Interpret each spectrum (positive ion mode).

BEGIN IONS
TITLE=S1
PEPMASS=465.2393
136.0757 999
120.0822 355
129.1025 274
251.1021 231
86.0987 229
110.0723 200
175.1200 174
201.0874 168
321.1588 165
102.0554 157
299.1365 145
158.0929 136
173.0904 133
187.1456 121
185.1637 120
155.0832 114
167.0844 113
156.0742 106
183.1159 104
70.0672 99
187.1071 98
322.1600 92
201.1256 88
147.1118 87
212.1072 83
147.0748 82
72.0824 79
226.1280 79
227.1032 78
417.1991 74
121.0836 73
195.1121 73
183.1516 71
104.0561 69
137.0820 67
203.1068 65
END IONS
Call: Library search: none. No formula scored well. By mass alone: 158.0929 C6H12N3O2+, 102.0554 C4H8NO2+. Retention 179 s.

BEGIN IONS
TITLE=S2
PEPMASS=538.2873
173.1295 999 C8H17N2O2+
120.0819 931 C8H10N+
201.1245 599 C9H17N2O3+
129.1026 309 C6H13N2O+
191.1042 258 C7H15N2O4+
86.0972 244 C5H12N+
221.1262 236 C7H17N4O4+
110.0716 215 C5H8N3+
249.1218 207
217.0809 203 C6H11N5O4+•
136.0772 158 C8H10NO+
320.1624 157 C16H22N3O4+
213.0917 154 C14H13O2+
229.1546 127 C11H21N2O3+
250.1232 110 C17H16NO+
245.0746 96 C4H13N4O8+
212.1017 95
159.0862 94
326.1696 91
183.1485 90
201.0818 90
102.0574 88
173.0905 88
143.0821 87 C6H11N2O2+
185.0916 84
176.1102 83
84.0451 81 C4H6NO+
84.0806 81 C5H10N+
143.1174 80
156.0779 79 C6H10N3O2+
187.1090 79 C8H15N2O3+
348.1786 76 C14H26N3O7+
70.0681 75
455.2782 73 C23H39N2O7+ (C2HN3O lost)
202.1287 72
283.1777 71
END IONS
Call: Best ion formula, uncertain: C25H40N5O8+. Retention 202 s.

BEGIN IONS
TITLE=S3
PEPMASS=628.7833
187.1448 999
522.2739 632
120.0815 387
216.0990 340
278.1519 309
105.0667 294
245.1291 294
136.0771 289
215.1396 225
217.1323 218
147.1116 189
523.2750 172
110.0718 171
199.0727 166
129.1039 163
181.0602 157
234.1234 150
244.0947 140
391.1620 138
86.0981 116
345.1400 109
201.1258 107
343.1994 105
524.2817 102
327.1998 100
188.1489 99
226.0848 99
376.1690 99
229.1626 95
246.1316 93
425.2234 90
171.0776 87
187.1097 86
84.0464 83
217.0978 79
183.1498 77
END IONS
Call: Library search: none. No formula scored well. By mass alone: 136.0771 C8H10NO+, 120.0815 C8H10N+. Often a marker: 136.0771 (tyrosine immonium), 120.0815 (phenylalanine immonium); isomers are possible. Retention 209 s.

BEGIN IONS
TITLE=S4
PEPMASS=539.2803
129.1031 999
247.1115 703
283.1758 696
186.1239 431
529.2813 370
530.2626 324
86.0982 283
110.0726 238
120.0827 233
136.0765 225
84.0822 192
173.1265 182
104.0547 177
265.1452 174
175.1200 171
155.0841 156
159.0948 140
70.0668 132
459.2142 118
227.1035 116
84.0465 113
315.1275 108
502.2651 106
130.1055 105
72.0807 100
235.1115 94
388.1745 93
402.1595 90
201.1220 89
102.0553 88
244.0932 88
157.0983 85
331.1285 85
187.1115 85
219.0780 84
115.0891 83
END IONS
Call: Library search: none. No formula scored well. By mass alone: 136.0765 C8H10NO+, 129.1031 C6H13N2O+, 102.0553 C4H8NO2+, 72.0807 C4H10N+. Often a marker: 136.0765 (tyrosine immonium); isomers are possible. Retention 221 s.

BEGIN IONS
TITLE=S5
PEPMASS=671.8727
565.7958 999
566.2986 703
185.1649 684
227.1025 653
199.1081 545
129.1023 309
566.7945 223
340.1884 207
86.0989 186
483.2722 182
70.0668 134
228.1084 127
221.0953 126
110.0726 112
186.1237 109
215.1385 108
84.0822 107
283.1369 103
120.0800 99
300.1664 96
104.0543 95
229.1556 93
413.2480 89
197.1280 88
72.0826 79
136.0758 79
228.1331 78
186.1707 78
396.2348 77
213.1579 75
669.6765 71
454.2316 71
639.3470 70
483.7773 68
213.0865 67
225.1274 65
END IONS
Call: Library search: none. No formula scored well. Retention 224 s.

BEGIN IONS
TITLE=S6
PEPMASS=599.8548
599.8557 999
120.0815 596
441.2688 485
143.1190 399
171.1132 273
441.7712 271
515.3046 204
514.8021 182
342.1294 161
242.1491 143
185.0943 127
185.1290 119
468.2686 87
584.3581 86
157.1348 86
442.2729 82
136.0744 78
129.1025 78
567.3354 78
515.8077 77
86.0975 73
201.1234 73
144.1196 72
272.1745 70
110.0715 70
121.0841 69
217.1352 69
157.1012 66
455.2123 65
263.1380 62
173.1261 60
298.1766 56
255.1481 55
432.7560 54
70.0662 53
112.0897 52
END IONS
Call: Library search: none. No formula scored well. By mass alone: 157.1348 C8H17N2O+, 157.1012 C12H13+, 143.1190 C7H15N2O+, 120.0815 C8H10N+, 110.0715 C5H8N3+, 86.0975 C5H12N+, 70.0662 C4H8N+. Often a marker: 120.0815 (phenylalanine immonium); isomers are possible. Retention 226 s.

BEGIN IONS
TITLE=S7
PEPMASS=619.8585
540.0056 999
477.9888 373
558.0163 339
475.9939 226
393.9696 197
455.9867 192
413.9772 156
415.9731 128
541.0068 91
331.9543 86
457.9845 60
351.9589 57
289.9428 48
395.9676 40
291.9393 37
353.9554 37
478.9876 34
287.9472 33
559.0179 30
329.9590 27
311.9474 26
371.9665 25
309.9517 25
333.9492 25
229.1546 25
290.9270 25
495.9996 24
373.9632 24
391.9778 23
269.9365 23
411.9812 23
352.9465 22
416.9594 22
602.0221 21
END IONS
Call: Reads as inorganic or metal-containing ion. Retention 228 s.

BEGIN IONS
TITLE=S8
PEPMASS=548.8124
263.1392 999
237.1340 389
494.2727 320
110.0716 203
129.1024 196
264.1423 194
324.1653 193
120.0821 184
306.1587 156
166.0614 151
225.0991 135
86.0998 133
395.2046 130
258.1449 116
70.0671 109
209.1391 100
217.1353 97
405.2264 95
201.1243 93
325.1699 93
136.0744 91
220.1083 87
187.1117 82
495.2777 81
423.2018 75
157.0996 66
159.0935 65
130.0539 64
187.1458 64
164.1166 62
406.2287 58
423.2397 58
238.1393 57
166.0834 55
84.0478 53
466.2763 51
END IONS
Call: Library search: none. No formula scored well. By mass alone: 120.0821 C8H10N+, 110.0716 C5H8N3+. Often a marker: 120.0821 (phenylalanine immonium), 110.0716 (histidine immonium); isomers are possible. Retention 231 s.

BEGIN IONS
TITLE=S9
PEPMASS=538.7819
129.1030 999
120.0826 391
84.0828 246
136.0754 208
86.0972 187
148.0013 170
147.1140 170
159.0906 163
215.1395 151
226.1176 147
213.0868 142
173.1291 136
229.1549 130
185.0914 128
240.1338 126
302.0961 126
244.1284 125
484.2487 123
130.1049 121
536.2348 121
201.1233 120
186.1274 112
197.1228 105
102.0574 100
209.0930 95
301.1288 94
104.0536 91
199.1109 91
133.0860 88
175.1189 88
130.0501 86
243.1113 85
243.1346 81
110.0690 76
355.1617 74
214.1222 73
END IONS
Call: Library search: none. No formula scored well. By mass alone: 130.0501 C5H8NO3+, 129.1030 C6H13N2O+, 86.0972 C5H12N+. Often a marker: 86.0972 (leucine or isoleucine immonium); isomers are possible. Retention 231 s.

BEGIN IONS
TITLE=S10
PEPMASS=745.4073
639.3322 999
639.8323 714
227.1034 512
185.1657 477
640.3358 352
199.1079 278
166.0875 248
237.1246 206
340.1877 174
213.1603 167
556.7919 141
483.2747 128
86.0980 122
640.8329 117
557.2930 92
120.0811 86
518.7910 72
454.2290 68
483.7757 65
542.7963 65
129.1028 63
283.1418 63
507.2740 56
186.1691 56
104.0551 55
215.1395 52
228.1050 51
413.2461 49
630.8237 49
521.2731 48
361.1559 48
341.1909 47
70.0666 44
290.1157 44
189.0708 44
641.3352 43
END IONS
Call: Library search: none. No formula scored well. By mass alone: 166.0875 C9H12NO2+, 129.1028 C6H13N2O+, 120.0811 C8H10N+. Retention 243 s.

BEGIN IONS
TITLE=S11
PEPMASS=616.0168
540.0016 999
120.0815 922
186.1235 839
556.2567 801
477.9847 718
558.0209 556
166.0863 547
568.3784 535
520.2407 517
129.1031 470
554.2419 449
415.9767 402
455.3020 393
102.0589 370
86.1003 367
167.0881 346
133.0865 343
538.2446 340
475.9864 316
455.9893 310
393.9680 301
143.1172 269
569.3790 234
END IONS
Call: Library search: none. No formula scored well. By mass alone: 133.0865 C6H13O3+, 129.1031 C6H13N2O+, 120.0815 C8H10N+. Often a marker: 133.0865 (polyethylene glycol unit), 120.0815 (phenylalanine immonium); isomers are possible. Retention 269 s.

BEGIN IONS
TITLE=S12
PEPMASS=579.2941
155.0106 999 C3H8O5P+
337.2740 362 C21H37O3+
263.2372 263 C18H31O+
98.9846 156 H4O4P+
338.2764 110
245.2276 94 C18H29+
93.0714 88
317.0635 87 C9H18O10P+
161.1328 86 C12H17+
121.1011 80 C9H13+
264.2390 74
123.1167 66 C9H15+
95.0850 63 C7H11+
109.1020 54 C8H13+
137.1335 47 C10H17+
147.1168 43 C11H15+
156.0118 42
189.1629 40
107.0882 36
149.1313 36
425.2848 34
151.1503 34
END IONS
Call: Best ion formula, uncertain: C27H48O11P+. Likely class: Glycerophospholipids. Retention 364 s.

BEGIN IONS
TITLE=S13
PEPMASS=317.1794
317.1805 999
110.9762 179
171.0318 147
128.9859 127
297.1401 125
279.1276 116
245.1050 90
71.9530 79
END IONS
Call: Reads as calcium adduct ion (CaC15H32NOCl+). Retention 462 s.

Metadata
Organism: Mus musculus
Mass spectrometer: impact
Sample: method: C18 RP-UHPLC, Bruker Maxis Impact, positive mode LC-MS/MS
Keywords: GNPS, Metabolomics, mus musculus
